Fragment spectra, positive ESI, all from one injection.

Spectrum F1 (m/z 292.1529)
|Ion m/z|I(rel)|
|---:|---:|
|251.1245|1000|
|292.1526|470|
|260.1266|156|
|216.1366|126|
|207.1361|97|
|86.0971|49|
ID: Ion formula probably C14H23NNaO4+. Another ion of the same compound would help confirm this. It comes off at 338 s.

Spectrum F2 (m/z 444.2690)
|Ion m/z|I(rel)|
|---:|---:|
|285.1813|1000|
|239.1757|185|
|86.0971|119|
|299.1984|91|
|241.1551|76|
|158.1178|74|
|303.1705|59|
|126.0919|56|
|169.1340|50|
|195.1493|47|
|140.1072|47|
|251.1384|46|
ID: Likely formula C21H37N3O7 ([M+H]+, ion C21H38N3O7+). Likely class: Carboxylic acids and derivatives. (p = 0.85). It comes off at 332 s.

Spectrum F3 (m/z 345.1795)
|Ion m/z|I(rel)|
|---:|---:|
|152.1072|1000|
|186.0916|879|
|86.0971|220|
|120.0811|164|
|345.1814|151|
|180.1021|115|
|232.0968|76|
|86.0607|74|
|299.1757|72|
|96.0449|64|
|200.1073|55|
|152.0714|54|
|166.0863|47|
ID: Fragment formulas: 186.0916 C12H12NO+, 152.1072 C9H14NO+, 86.0971 C5H12N+. Likely formula C19H24N2O4 ([M+H]+, ion C19H25N2O4+). Likely class: Carboxylic acids and derivatives. (p = 0.84). It comes off at 332 s.

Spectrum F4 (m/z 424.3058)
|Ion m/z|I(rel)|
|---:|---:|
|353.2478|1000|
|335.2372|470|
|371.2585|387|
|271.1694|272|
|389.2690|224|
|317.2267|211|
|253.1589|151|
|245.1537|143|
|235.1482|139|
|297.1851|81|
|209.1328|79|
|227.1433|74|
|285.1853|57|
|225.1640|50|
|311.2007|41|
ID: Assigned ions: 389.2690 C24H37O4+, 371.2585 C24H35O3+, 353.2478 C24H33O2+, 335.2372 C24H31O+, 227.1433 C16H19O+, 209.1328 C16H17+. [M+NH4]+ of C24H38O5; best candidate, uncertain: 7-Ketodeoxycholic acid, CC(CCC(=O)O)C1CCC2C3C(=O)CC4CC(O)CCC4(C)C3CC(O)C12C. Likely class: Steroids and steroid derivatives. (p = 0.66). It comes off at 330 s.
Ranked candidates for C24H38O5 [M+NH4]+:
- 66% 7-Ketodeoxycholic acid, CC(CCC(=O)O)C1CCC2C3C(=O)CC4CC(O)CCC4(C)C3CC(O)C12C
- 34% something else

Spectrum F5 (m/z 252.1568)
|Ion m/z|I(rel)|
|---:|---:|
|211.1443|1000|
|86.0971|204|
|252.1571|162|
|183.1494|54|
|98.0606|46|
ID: The ion is C12H23NNaO3+. Another ion of the same compound would help confirm this. Some main peaks are unassigned, so the spectrum may be mixed. It comes off at 329 s.

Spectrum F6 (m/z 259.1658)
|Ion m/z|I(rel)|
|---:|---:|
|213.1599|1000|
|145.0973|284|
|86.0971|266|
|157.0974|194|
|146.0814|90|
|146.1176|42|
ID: Assigned ions: 213.1599 C11H21N2O2+, 145.0973 C6H13N2O2+, 86.0971 C5H12N+. Tentatively CC(C)CC(=NO)C(=O)NC(CC(C)C)C(=O)O or a related isomer (C12H22N2O4, [M+H]+). Likely class: Carboxylic acids and derivatives. (p = 0.59). It comes off at 327 s.
Ranked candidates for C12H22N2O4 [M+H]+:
- 59% CC(C)CC(=NO)C(=O)NC(CC(C)C)C(=O)O
- 4% CCC(C)C(NC(=O)C(CC(C)C)=NO)C(=O)O (in silico)
- 37% something else

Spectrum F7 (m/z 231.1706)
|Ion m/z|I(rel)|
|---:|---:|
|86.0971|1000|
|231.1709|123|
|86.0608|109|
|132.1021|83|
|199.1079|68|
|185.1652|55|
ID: Tentatively H-Ile-Val-OH, CCC(C)C(N)C(=O)NC(C(=O)O)C(C)C or a related isomer (C11H22N2O3, [M+H]+). Likely class: Carboxylic acids and derivatives. (p = 0.56). It comes off at 341 s.
Ranked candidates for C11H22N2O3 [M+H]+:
- 25% H-Ile-Val-OH, CCC(C)C(N)C(=O)NC(C(=O)O)C(C)C
- 6% Leucylvaline, CC(C)CC(N)C(=O)NC(C(=O)O)C(C)C
- 69% something else

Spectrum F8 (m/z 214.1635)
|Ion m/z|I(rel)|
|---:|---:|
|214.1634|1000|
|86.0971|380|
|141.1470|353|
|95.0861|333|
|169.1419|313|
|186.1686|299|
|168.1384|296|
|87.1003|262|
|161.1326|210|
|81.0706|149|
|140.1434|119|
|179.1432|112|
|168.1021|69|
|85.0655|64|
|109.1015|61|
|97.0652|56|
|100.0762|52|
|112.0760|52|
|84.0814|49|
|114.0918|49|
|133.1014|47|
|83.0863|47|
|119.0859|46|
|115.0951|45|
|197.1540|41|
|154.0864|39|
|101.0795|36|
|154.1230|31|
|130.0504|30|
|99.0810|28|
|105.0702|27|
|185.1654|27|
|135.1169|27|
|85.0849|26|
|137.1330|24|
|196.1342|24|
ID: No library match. Formula: undetermined. Neutral losses: CO to 186.1686, CH3NO to 169.1419. Low-mass fragments fit 140.1434 C9H18N+, 137.1330 C10H17+, 109.1015 C8H13+, 95.0861 C7H11+, 86.0971 C5H12N+, 84.0814 C5H10N+, 83.0863 C6H11+, 81.0706 C6H9+. Commonly read as 86.0971 (leucine or isoleucine immonium), though other structures fit. It comes off at 349 s.

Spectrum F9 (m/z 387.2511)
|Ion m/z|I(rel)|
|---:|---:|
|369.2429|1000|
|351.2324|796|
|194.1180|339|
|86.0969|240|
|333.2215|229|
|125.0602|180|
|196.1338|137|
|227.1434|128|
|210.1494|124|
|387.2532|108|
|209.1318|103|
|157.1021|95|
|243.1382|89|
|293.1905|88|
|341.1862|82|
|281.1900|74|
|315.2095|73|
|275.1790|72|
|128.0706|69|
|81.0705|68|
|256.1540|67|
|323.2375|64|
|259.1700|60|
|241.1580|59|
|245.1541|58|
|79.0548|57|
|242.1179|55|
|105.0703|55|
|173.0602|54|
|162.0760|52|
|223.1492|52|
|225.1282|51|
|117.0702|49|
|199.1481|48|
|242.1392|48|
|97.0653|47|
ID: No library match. Formula: undetermined. Low-mass fragments fit 157.1021 C12H13+, 125.0602 C7H9O2+, 105.0703 C8H9+, 86.0969 C5H12N+, 81.0705 C6H9+, 79.0548 C6H7+. Commonly read as 86.0969 (leucine or isoleucine immonium), though other structures fit. It comes off at 335 s.

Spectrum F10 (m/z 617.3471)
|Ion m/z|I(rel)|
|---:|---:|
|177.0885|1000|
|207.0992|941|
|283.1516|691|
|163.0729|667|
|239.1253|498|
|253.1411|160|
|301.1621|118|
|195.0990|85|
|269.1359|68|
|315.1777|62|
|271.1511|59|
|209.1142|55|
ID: Ion formula probably C23H45N12O8+. (p = 0.60). It comes off at 336 s.
Ranked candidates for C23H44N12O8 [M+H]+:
- 21% COCN(COC)c1nc(NCNc2nc(N(COC)COC)nc(N(COC)COC)n2)nc(N(COC)COC)n1
- 79% something else

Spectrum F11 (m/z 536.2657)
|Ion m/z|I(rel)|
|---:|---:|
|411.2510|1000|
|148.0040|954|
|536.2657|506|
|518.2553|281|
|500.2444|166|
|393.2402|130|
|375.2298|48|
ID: [M+Na]+ of C26H43NO7S; probably CC(CCC(=O)NCCS(=O)(=O)O)C1CCC2C3C(O)CC4CC(=O)CCC4(C)C3CC(O)C12C or a near isomer. Likely class: Steroids and steroid derivatives. (p = 0.80). It comes off at 329 s.
Ranked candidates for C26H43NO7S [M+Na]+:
- 29% CC(CCC(=O)NCCS(=O)(=O)O)C1CCC2C3C(O)CC4CC(=O)CCC4(C)C3CC(O)C12C
- 71% something else

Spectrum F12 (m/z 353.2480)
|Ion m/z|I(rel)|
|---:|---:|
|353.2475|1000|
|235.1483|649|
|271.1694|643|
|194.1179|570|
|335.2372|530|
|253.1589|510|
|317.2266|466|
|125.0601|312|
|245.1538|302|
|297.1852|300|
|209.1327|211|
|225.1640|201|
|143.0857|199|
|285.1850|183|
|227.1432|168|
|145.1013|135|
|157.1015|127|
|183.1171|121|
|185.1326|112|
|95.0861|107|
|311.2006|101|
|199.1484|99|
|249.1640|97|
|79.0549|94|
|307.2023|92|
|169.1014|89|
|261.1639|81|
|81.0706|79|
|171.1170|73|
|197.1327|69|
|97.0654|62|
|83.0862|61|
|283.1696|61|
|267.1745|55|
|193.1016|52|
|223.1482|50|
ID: The ion is C24H33O2+. This scan alone may not settle the call. (p = 0.97). It comes off at 330 s.

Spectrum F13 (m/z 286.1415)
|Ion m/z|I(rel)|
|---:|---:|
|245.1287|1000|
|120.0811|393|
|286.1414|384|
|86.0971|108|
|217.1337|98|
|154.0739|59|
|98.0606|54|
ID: The ion is C15H21NNaO3+. Another ion of the same compound would help confirm this. Some main peaks are unassigned, so the spectrum may be mixed. It comes off at 341 s.

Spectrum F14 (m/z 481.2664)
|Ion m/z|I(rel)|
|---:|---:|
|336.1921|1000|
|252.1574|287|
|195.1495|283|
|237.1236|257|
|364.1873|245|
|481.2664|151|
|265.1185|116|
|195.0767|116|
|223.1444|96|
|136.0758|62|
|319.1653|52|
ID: Fragments: 336.1921 C17H26N3O4+, 237.1236 C12H17N2O3+, 195.1495 C11H19N2O+. Likely formula C23H36N4O7 ([M+H]+, ion C23H37N4O7+). (p = 0.83). It comes off at 328 s.

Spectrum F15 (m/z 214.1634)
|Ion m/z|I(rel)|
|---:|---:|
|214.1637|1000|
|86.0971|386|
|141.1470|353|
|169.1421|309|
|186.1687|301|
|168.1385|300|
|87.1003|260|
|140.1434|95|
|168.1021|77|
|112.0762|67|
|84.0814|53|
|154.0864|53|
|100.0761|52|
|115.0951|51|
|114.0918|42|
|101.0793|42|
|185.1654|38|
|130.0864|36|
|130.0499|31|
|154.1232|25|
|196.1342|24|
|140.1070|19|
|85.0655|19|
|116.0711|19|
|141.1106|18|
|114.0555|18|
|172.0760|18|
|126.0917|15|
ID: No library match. Formula: undetermined. Neutral losses: CO to 186.1687, CH3NO to 169.1421. Low-mass fragments fit 140.1434 C9H18N+, 86.0971 C5H12N+, 84.0814 C5H10N+. Commonly read as 86.0971 (leucine or isoleucine immonium), though other structures fit. It comes off at 328 s.

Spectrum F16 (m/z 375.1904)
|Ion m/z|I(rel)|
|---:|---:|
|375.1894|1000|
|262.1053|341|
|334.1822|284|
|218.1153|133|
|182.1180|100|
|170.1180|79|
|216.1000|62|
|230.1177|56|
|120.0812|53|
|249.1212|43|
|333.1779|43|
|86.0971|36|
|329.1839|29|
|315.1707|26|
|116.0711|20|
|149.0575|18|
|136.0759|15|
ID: Likely formula C18H28N2O5 ([M+Na]+, ion C18H28N2NaO5+). Likely class: Carboxylic acids and derivatives. Another ion of the same compound would help confirm this. (p = 0.83). It comes off at 333 s.

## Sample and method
Organism: Alteromonas
Instrument: Q Exactive
Genotype: wild type
Medium: iron-supplemented medium
Extract: PPL SPE, acidified to pH 2
Dataset: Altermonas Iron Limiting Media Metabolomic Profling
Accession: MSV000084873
